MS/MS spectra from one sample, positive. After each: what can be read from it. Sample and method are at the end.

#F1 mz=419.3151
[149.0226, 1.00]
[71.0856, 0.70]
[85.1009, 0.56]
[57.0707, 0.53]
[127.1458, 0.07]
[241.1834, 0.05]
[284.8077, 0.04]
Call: Ranked ion formulas (unconfirmed): C26H43O4+ 0.83. The first would be C26H42O4 as [M+H]+. Assuming C26H43O4+: peaks explained: 149.0226 C8H5O3+, 85.1009 C6H13+, 71.0856 C5H11+, 57.0707 C4H9+. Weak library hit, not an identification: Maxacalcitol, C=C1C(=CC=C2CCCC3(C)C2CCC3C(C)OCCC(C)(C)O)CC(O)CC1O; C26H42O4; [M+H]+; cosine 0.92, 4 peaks. Retention time: 1212 s.

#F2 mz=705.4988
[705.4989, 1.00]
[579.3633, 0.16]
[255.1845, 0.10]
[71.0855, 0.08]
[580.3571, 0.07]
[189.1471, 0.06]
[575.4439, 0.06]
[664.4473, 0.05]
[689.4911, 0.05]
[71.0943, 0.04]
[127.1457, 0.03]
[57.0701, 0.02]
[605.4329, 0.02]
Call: Best ion formula, uncertain: C45H70O4P+. A better scan would help confirm this. Retention time: 1212 s.

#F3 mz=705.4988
[57.0694, 1.00] "C4H9+"
[327.0784, 0.92]
[579.3571, 0.85] "C36H52O4P+"
[453.2174, 0.79] "C27H34O4P+"
[580.3649, 0.63] "C36H53O4P+•"
[71.0863, 0.44] "C5H11+"
[85.1000, 0.42]
[329.0793, 0.32]
[454.2189, 0.31]
[455.2230, 0.22]
[285.1296, 0.20]
[227.1969, 0.19]
[73.0448, 0.18]
[223.0884, 0.15]
[328.0812, 0.15]
[291.0747, 0.14]
[455.7928, 0.12]
[86.1027, 0.11]
[581.3635, 0.10]
[455.8882, 0.08]
[277.2188, 0.08]
[622.6125, 0.05]
[454.7110, 0.05]
[341.3091, 0.05]
Call: Best ion formula, uncertain: C45H70O4P+. Retention time: 1212 s.
Possible structures for C45H69O4P [M+H]+ (probability): 9% tris(4-nonylphenyl) phosphate, CCCCCCCCCc1ccc(OP(=O)(Oc2ccc(CCCCCCCCC)cc2)Oc2ccc(CCCCCCCCC)cc2)cc1 | 8% tris(2-nonylphenyl) phosphate, CCCCCCCCCc1ccccc1OP(=O)(Oc1ccccc1CCCCCCCCC)Oc1ccccc1CCCCCCCCC | 4% tris[2-(7-methyloctyl)phenyl] phosphate, CC(C)CCCCCCc1ccccc1OP(=O)(Oc1ccccc1CCCCCCC(C)C)Oc1ccccc1CCCCCCC(C)C | 79% not listed

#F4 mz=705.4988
[85.0999, 1.00]
[71.0860, 0.99] "C5H11+"
[57.0706, 0.43] "C4H9+"
[327.0774, 0.36] "C18H16O4P+"
[367.1119, 0.13]
[328.0811, 0.11]
[167.0846, 0.09] "C13H11+"
[305.0909, 0.08]
[439.2033, 0.06] "C26H32O4P+"
[376.1365, 0.05]
[91.0567, 0.05]
Call: Best ion formula, uncertain: C45H70O4P+. A better scan would help confirm this. Retention time: 1212 s.
Possible structures for C45H69O4P [M+H]+ (probability): 11% tris(2-nonylphenyl) phosphate, CCCCCCCCCc1ccccc1OP(=O)(Oc1ccccc1CCCCCCCCC)Oc1ccccc1CCCCCCCCC | 4% tris(4-nonylphenyl) phosphate, CCCCCCCCCc1ccc(OP(=O)(Oc2ccc(CCCCCCCCC)cc2)Oc2ccc(CCCCCCCCC)cc2)cc1 | 3% (3-nonylphenyl) bis(4-nonylphenyl) phosphate, CCCCCCCCCc1ccc(OP(=O)(Oc2ccc(CCCCCCCCC)cc2)Oc2cccc(CCCCCCCCC)c2)cc1 | 82% not listed

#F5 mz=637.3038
[57.0706, 1.00] "C4H9+"
[147.1141, 0.52]
[337.0236, 0.51]
[71.0842, 0.44]
[338.3386, 0.38]
[254.9797, 0.23]
[83.0490, 0.23] "C5H7O+"
[163.0152, 0.18]
[67.0543, 0.18] "C5H7+"
[328.1128, 0.17]
[174.1393, 0.14] "C13H18+•"
[249.0146, 0.13]
[151.0138, 0.12]
[221.0581, 0.12]
[112.1184, 0.11]
[438.1431, 0.10] "C12H25N5NaO11+"
[145.0999, 0.09]
[311.2920, 0.09]
[214.1228, 0.09] "C14H16NO+"
[86.0958, 0.08] "C5H12N+"
[119.0849, 0.08] "C9H11+"
[317.1707, 0.08]
[383.3513, 0.07]
Call: [M+Na]+ of C23H46N6O13; a weak lead is Neomycin, NCC1OC(OC2C(CO)OC(OC3C(O)C(N)CC(N)C3OC3OC(CN)C(O)C(O)C3N)C2O)C(N)C(O)C1O or something close to it. A better scan would help confirm this. Retention time: 1213 s.
Possible structures for C23H46N6O13 [M+Na]+ (probability): 58% Neomycin, NCC1OC(OC2C(CO)OC(OC3C(O)C(N)CC(N)C3OC3OC(CN)C(O)C(O)C3N)C2O)C(N)C(O)C1O | 42% not listed

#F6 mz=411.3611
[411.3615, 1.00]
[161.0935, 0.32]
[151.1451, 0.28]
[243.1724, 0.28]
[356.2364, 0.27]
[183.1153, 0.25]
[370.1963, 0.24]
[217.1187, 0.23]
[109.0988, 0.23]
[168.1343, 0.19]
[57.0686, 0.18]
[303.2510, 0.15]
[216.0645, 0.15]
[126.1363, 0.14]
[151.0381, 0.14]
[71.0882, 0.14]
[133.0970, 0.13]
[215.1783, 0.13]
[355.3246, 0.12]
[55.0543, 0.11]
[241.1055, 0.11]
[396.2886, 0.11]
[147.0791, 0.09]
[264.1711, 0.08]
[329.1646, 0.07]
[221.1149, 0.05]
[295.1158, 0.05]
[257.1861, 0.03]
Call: The ion is C29H47O+. A better scan would help confirm this. Much of the strong signal is not assigned to this ion. Retention time: 1213 s.

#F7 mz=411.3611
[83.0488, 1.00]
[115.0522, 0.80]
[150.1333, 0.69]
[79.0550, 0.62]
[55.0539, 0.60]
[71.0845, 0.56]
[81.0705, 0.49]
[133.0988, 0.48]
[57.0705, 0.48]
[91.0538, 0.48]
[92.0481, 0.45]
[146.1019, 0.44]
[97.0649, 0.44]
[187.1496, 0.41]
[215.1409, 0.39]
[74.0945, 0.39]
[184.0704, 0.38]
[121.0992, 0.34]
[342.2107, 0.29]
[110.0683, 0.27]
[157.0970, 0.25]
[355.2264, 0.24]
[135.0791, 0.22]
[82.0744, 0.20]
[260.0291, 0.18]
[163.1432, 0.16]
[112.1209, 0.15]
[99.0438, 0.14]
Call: Low-mass fragments fit 163.1432 C7H19N2O2+, 97.0649 C6H9O+, 91.0538 C7H7+, 81.0705 C6H9+, 79.0550 C6H7+, 71.0845 C5H11+, 57.0705 C4H9+, 55.0539 C4H7+. Commonly read as 91.0538 (benzyl or tropylium), though other structures fit. Retention time: 1213 s.

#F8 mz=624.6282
[340.3563, 1.00] "C22H46NO+"
[311.2941, 0.88] "C20H39O2+"
[624.6282, 0.24] "C40H82NO3+ (precursor)"
[312.2974, 0.21]
[341.3631, 0.15]
[57.0692, 0.09] "C4H9+"
[88.0754, 0.07] "C4H10NO+"
Call: [M+H]+ of C40H81NO3; a weak lead is 2-[2-hydroxyethyl(octadecyl)amino]ethyl octadecanoate, CCCCCCCCCCCCCCCCCCN(CCO)CCOC(=O)CCCCCCCCCCCCCCCCC or something close to it. Likely class: Fatty Acyls. Retention time: 1213 s.
Possible structures for C40H81NO3 [M+H]+ (probability): 70% 2-[2-hydroxyethyl(octadecyl)amino]ethyl octadecanoate, CCCCCCCCCCCCCCCCCCN(CCO)CCOC(=O)CCCCCCCCCCCCCCCCC | 30% not listed

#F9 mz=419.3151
[71.0856, 1.00] "C5H11+"
[149.0235, 0.72] "C8H5O3+"
[57.0704, 0.47] "C4H9+"
[150.0251, 0.23]
[403.2434, 0.07]
[277.1180, 0.06]
[85.1017, 0.05] "C6H13+"
[109.0987, 0.05]
[198.0716, 0.04]
[144.0434, 0.04]
Call: C26H43O4+; most likely C26H42O4 as [M+H]+. No structure assigned. Likely class: Benzene and substituted derivatives. A better scan would help confirm this. Retention time: 1214 s.

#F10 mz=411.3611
[69.0700, 1.00] "C5H9+"
[57.0708, 0.49] "C4H9+"
[143.0836, 0.36]
[95.0847, 0.36] "C7H11+"
[81.0699, 0.29] "C6H9+"
[131.0867, 0.29]
[171.1139, 0.28]
[177.1613, 0.27]
[121.1022, 0.26]
[283.1322, 0.23]
[123.1154, 0.22]
[109.1088, 0.21]
[149.0967, 0.20] "C10H13O+"
[67.0546, 0.20] "C5H7+"
[105.0712, 0.18]
[97.1019, 0.18] "C7H13+"
[134.1047, 0.17]
[145.1011, 0.17] "C11H13+"
[69.0340, 0.16] "C4H5O+"
[85.1006, 0.15] "C6H13+"
[97.0651, 0.15] "C6H9O+"
[175.1099, 0.14]
[155.0848, 0.13] "C12H11+"
[137.1204, 0.13]
[197.1346, 0.13]
[177.1259, 0.12]
[55.0543, 0.11] "C4H7+"
[264.2011, 0.10]
Call: Best ion formula, uncertain: C29H47O+. Retention time: 1214 s.

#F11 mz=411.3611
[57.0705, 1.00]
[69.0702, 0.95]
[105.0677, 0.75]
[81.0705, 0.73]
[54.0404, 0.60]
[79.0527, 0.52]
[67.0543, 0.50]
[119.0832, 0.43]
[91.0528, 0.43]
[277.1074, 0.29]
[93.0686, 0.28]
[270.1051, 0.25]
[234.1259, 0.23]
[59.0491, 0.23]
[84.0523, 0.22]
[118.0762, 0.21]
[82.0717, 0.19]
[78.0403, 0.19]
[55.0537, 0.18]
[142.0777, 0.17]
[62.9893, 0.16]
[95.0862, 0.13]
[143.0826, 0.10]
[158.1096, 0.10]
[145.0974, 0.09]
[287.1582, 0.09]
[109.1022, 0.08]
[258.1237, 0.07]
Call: C29H47O+; most likely C29H46O as [M+H]+. No structure assigned. Retention time: 1214 s.

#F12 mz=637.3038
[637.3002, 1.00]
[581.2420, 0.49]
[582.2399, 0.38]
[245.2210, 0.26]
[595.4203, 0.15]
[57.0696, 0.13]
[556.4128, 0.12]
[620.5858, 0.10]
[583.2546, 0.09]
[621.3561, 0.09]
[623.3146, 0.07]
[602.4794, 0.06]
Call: Best ion formula, uncertain: C23H46N6NaO13+. A better scan would help confirm this. Retention time: 1214 s.

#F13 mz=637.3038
[311.2949, 1.00]
[83.0482, 0.88] "C5H7O+"
[525.1795, 0.79]
[581.2386, 0.70] "C19H38N6NaO13+ (loss of C4H8)"
[337.0237, 0.57]
[393.0827, 0.46]
[431.0811, 0.41]
[469.1126, 0.38] "C11H22N6NaO13+"
[167.9902, 0.36] "C4H3NNaO5+"
[227.0876, 0.32]
[147.1159, 0.31] "C11H15+"
[526.1766, 0.30]
[583.2405, 0.29]
[533.4184, 0.29]
[470.2695, 0.28]
[603.5118, 0.26]
[81.0672, 0.23]
[540.5071, 0.23]
[307.0176, 0.21]
[57.0684, 0.21]
[433.2870, 0.20]
[151.0139, 0.19]
[69.0688, 0.18] "C5H9+"
[297.1587, 0.17]
[220.1393, 0.15] "C7H18N5O3+"
[143.8142, 0.14]
[295.1095, 0.14]
[525.5421, 0.14]
Call: Best ion formula, uncertain: C23H46N6NaO13+. Likely class: Organooxygen compounds. Retention time: 1214 s.

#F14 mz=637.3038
[57.0696, 1.00] "C4H9+"
[344.3487, 0.69]
[189.1620, 0.62]
[88.0751, 0.53] "C4H10NO+"
[147.1176, 0.49] "C11H15+"
[163.0142, 0.35]
[105.0674, 0.29]
[141.0688, 0.29] "C11H9+"
[206.1144, 0.28]
[83.0487, 0.25] "C5H7O+"
[128.1425, 0.25] "C8H18N+"
[81.0703, 0.22] "C6H9+"
[151.0161, 0.20]
[161.1305, 0.20]
[208.1144, 0.17]
[311.2887, 0.15] "C14H36N6Na+"
[354.3297, 0.13]
[79.0553, 0.13]
[199.0918, 0.12]
[144.0895, 0.12]
[227.0502, 0.12]
[128.1151, 0.06]
[211.0524, 0.05]
Call: [M+Na]+ of C23H46N6O13; a weak lead is Neomycin, NCC1OC(OC2C(CO)OC(OC3C(O)C(N)CC(N)C3OC3OC(CN)C(O)C(O)C3N)C2O)C(N)C(O)C1O or something close to it. Likely class: Organooxygen compounds. A better scan would help confirm this. Retention time: 1214 s.
Possible structures for C23H46N6O13 [M+Na]+ (probability): 58% Neomycin, NCC1OC(OC2C(CO)OC(OC3C(O)C(N)CC(N)C3OC3OC(CN)C(O)C(O)C3N)C2O)C(N)C(O)C1O | 42% not listed

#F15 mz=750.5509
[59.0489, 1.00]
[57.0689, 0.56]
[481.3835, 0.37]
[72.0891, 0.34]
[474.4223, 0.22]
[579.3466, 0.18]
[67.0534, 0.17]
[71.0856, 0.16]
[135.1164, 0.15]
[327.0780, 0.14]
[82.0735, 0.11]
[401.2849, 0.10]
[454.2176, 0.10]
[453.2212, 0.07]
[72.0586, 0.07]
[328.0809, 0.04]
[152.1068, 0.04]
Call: Low-mass fragments fit 135.1164 C10H15+, 71.0856 C5H11+, 67.0534 C5H7+, 59.0489 C3H7O+, 57.0689 C4H9+. Retention time: 1215 s.

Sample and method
The study covers: Tolypocladium inflatum, Tolypocladium geodes, Tolypocladium cylindrosporum, Tolypocladium tundrense
Mass spectrometer: 6545 Q-TOF LC/MS
Preparation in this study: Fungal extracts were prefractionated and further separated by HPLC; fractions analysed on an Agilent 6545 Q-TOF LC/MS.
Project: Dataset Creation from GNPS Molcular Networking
